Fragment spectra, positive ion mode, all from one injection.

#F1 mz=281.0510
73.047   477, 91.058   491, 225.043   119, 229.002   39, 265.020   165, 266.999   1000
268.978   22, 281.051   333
Likely siloxane background ion. Observed at 16.0 min.

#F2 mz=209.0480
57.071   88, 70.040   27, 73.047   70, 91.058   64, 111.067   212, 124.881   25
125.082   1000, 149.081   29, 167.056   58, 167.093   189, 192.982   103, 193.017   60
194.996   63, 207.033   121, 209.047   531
By mass alone: 111.067 C4H7N4+, 57.071 C4H9+. Observed at 16.0 min.

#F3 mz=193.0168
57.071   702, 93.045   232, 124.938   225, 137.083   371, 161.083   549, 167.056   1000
Likely magnesium adduct ion: MgC8H9O2S+. This scan alone may not settle the call. Observed at 16.0 min.

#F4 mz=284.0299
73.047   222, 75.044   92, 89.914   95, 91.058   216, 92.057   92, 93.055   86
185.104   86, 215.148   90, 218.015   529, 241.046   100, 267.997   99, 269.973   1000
Likely inorganic or metal-containing ion. This scan alone may not settle the call. Observed at 15.9 min.

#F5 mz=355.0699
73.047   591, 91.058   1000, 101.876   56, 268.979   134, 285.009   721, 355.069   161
Likely siloxane background ion. Observed at 16.0 min.

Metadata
Source given for the study: environmental samples
MS platform: Q Exactive
Method: LC-MS/MS positive mode, Q Exactive
Setting: shipboard incubation experiment
Material: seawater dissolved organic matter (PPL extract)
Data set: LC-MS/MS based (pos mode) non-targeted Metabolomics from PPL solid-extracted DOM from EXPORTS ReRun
